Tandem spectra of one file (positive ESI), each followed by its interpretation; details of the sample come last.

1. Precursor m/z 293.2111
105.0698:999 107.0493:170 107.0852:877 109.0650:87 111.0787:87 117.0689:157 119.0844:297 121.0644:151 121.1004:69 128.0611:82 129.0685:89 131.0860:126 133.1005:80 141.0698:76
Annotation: Ion C18H29O3+, likely [M+H]+ of C18H28O3; structure open. (p = 0.83). Elutes at 7.9 min.
Peak formulas, by exact mass: m/z 105.0698 C8H9+ | m/z 107.0493 C7H7O+ | m/z 107.0852 C8H11+ | m/z 109.0650 C7H9O+ | m/z 117.0689 C9H9+ | m/z 119.0844 C9H11+ | m/z 121.0644 C8H9O+ | m/z 129.0685 C10H9+ | m/z 131.0860 C10H11+ | m/z 141.0698 C11H9+

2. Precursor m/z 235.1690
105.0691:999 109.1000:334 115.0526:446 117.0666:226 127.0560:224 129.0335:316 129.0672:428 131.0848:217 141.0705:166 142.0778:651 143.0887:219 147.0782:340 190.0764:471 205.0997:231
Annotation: Tentative composition C15H23O2+. Some main peaks are unassigned, so the spectrum may be mixed. Elutes at 8.1 min.

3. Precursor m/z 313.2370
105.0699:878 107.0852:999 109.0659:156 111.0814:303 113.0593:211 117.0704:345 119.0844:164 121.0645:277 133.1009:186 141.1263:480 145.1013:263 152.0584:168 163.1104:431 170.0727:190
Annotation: Tentative composition C18H33O4+. (p = 0.86). Elutes at 8.3 min.
Peak formulas, by exact mass: m/z 105.0699 C8H9+ | m/z 107.0852 C8H11+ | m/z 113.0593 C6H9O2+ | m/z 117.0704 C9H9+ | m/z 119.0844 C9H11+ | m/z 121.0645 C8H9O+ | m/z 141.1263 C9H17O+ | m/z 145.1013 C11H13+ | m/z 163.1104 C11H15O+

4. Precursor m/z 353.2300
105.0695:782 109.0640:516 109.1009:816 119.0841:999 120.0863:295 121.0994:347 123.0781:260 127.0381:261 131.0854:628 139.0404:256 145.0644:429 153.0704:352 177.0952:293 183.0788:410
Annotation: Small ions: 131.0854 C10H11+, 109.1009 C8H13+, 105.0695 C8H9+. Elutes at 8.5 min.

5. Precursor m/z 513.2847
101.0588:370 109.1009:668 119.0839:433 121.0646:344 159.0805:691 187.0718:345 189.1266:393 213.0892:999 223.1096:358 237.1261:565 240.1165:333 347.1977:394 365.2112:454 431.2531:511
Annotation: Tentative composition C30H41O7+. (p = 0.84). Elutes at 8.3 min.
Peak formulas, by exact mass: m/z 101.0588 C5H9O2+ | m/z 109.1009 C8H13+ | m/z 121.0646 C8H9O+ | m/z 159.0805 C11H11O+ | m/z 189.1266 C13H17O+ | m/z 213.0892 C14H13O2+ | m/z 237.1261 C17H17O+ | m/z 347.1977 C24H27O2+ | m/z 365.2112 C24H29O3+

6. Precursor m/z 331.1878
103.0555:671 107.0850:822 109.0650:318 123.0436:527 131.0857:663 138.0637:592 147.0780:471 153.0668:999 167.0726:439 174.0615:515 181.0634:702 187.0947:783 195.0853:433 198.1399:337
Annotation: Tentative composition C18H28NaO4+. (p = 0.63). Elutes at 8.2 min.
Peak formulas, by exact mass: m/z 107.0850 C8H11+ | m/z 109.0650 C7H9O+ | m/z 123.0436 C7H7O2+ | m/z 131.0857 C10H11+ | m/z 147.0780 C8H12NaO+ | m/z 198.1399 C15H18+•
Chance of each structure for C18H28O4 [M+Na]+: 0.32 5-O-Methylembelin, CCCCCCCCCCCC1=C(O)C(=O)C=C(OC)C1=O | 0.68 not listed

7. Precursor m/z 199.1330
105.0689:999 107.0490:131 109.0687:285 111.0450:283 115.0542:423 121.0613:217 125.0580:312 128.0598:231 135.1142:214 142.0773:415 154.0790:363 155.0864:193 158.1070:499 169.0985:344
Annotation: Tentative composition C11H19O3+. Some main peaks are unassigned, so the spectrum may be mixed. Elutes at 8.0 min.

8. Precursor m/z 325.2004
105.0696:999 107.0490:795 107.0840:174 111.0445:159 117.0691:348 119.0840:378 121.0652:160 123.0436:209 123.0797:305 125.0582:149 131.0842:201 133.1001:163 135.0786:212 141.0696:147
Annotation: Tentative composition C18H29O5+. (p = 0.85). Elutes at 8.3 min.
Peak formulas, by exact mass: m/z 105.0696 C8H9+ | m/z 107.0490 C7H7O+ | m/z 111.0445 C6H7O2+ | m/z 117.0691 C9H9+ | m/z 121.0652 C8H9O+ | m/z 123.0436 C7H7O2+ | m/z 123.0797 C8H11O+ | m/z 131.0842 C10H11+ | m/z 141.0696 C11H9+
Chance of each structure for C18H28O5 [M+H]+: 0.10 Phomopoxide G, CCCCCCCCC(=O)CC1OCC2=C1C(O)C1OC1C2O | 0.90 not listed

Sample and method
Sample origin: Oldenlandia diffusa
MS platform: 6545 Q-TOF LC/MS
Preparation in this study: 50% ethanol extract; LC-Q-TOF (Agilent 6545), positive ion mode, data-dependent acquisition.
Run details: extract: 50% ethanol; material: herbal medicine (traditional Chinese medicine) extract
Study: TCM BHSSC 50% EtOH extract Positive ion data
MassIVE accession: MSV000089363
